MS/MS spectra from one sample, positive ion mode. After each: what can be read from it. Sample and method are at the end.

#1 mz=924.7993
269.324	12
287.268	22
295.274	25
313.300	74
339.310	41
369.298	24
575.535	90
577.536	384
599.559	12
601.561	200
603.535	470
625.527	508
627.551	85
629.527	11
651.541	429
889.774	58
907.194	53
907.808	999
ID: The ion is C59H106NO6+. Class: Glycerolipids. tR 27.5 min.
Fragment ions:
  577.536 = C41H69O+
  601.561 = C43H71N+•
  603.535 = C39H71O4+

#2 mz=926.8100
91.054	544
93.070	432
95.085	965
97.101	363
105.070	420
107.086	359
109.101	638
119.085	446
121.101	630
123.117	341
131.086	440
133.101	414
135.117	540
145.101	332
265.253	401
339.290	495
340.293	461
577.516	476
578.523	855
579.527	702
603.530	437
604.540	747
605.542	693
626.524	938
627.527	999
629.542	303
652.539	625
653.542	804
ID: The ion is C59H106NO6+. The selected precursor is its M+2 isotope peak. tR 27.5 min.

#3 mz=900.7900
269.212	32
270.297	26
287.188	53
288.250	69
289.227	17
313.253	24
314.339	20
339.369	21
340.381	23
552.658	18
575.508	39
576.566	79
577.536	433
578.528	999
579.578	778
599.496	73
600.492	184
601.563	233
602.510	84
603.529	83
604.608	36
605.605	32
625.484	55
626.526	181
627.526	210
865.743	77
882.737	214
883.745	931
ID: The ion is C57H104NO6+. The selected precursor is its M+2 isotope peak. tR 27.5 min.

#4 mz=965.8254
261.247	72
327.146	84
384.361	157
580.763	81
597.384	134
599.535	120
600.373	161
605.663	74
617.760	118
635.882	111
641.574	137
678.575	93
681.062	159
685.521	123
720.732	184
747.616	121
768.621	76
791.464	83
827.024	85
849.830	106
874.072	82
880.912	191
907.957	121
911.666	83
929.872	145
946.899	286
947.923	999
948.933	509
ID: Best ion formula, uncertain: C61H109N2O6+. This ion alone may not settle the call. tR 27.5 min.

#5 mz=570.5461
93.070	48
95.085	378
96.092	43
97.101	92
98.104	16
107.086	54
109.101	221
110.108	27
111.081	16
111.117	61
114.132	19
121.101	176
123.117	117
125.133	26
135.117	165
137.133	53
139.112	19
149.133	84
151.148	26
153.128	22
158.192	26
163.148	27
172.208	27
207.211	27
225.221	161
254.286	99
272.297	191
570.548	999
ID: Best ion formula, uncertain: C35H72NO4+. A better scan would help confirm this. tR 27.6 min.
Fragment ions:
  93.070 = C7H9+
  95.085 = C7H11+
  97.101 = C7H13+
  107.086 = C8H11+
  109.101 = C8H13+
  111.081 = C7H11O+
  111.117 = C8H15+
  121.101 = C9H13+
  123.117 = C9H15+
  125.133 = C9H17+
  135.117 = C10H15+
  137.133 = C10H17+
  139.112 = C9H15O+
  149.133 = C11H17+
  151.148 = C11H19+
  153.128 = C10H17O+
  163.148 = C12H19+
  207.211 = C15H27+
  225.221 = C15H29O+
  570.548 = C35H72NO4+ (precursor)

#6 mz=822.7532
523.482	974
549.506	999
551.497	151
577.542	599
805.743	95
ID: Best ion formula, uncertain: C51H100NO6+. tR 27.6 min.

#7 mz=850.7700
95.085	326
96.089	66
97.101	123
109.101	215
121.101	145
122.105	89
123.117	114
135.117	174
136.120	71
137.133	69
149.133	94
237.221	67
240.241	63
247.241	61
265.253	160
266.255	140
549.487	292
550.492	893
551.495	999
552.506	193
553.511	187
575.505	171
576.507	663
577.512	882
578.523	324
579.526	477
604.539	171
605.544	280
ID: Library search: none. No confident formula. Low-mass fragments fit 149.133 C11H17+, 137.133 C10H17+, 135.117 C10H15+, 123.117 C9H15+, 121.101 C9H13+, 109.101 C8H13+, 97.101 C7H13+, 95.085 C7H11+. tR 27.6 min.

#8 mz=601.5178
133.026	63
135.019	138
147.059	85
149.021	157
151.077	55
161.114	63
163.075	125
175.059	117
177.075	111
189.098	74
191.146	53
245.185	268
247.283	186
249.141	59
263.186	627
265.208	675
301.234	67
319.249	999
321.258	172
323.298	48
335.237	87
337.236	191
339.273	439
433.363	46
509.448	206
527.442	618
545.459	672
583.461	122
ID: Best ion formula, uncertain: C39H69O4+. A better scan would help confirm this. Some main peaks are unassigned, so the spectrum may be mixed. tR 27.7 min.

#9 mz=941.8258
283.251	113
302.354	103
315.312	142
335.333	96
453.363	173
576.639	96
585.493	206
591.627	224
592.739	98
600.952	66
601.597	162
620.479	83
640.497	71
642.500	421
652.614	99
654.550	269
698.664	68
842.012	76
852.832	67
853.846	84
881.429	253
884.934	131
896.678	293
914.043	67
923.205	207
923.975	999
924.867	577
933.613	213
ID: The ion is C59H109N2O6+. This ion alone may not settle the call. tR 27.7 min.

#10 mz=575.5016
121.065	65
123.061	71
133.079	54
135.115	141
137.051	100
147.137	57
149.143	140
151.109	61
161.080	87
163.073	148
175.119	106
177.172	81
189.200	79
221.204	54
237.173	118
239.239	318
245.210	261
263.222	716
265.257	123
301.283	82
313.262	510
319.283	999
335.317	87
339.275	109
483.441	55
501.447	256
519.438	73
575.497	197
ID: The ion is C37H67O4+. A better scan would help confirm this. tR 27.7 min.

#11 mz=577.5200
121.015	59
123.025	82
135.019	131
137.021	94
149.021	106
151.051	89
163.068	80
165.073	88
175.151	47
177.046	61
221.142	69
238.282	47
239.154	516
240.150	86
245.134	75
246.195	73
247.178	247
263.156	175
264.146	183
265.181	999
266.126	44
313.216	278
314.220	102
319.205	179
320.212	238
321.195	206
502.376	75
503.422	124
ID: The ion is C37H69O4+. A better scan would help confirm this. Some main peaks are unassigned, so the spectrum may be mixed. tR 27.7 min.

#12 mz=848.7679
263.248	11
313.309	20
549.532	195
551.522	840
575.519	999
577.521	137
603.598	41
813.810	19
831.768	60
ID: The ion is C53H102NO6+. A better scan would help confirm this. tR 27.8 min.

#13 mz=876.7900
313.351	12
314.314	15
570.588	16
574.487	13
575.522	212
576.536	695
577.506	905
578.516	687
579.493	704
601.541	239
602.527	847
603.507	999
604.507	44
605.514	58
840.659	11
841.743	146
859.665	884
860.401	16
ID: Best ion formula, uncertain: C55H104NO6+. The selected precursor is its M+2 isotope peak. tR 27.8 min.

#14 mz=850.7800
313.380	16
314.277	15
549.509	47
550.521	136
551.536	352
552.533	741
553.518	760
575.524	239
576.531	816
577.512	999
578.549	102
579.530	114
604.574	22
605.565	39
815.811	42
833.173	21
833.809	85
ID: Best ion formula, uncertain: C53H102NO6+. The selected precursor is its M+2 isotope peak. tR 27.8 min.

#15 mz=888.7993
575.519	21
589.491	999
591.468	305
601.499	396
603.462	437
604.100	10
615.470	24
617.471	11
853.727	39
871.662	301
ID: Best ion formula, uncertain: C56H106NO6+. Some main peaks are unassigned, so the spectrum may be mixed. tR 27.8 min.

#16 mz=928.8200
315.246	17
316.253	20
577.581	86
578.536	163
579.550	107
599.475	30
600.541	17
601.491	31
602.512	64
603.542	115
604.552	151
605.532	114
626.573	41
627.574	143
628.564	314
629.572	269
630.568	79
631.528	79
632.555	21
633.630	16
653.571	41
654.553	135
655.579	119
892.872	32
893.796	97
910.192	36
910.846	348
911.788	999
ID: Best ion formula, uncertain: C59H108NO6+. The selected precursor is its M+2 isotope peak. tR 27.8 min.

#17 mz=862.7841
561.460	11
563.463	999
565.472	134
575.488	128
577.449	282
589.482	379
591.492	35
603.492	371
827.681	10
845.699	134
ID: The ion is C54H104NO6+. A better scan would help confirm this. tR 27.9 min.

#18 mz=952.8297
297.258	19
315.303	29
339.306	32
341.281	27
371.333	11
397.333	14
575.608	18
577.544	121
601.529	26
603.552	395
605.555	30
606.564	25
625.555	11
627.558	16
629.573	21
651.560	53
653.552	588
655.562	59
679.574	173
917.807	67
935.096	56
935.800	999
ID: The ion is C61H110NO6+. A better scan would help confirm this. tR 27.9 min.
Fragment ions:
  603.552 = C43H71O+
  653.552 = C43H73O4+
  679.574 = C41H77NO6+•

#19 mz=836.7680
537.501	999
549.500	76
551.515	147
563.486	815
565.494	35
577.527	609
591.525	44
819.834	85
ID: The ion is C52H102NO6+. A better scan would help confirm this. tR 27.9 min.

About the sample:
Organism: Homo sapiens
Acquired on: LTQ Velos ETD
Sample: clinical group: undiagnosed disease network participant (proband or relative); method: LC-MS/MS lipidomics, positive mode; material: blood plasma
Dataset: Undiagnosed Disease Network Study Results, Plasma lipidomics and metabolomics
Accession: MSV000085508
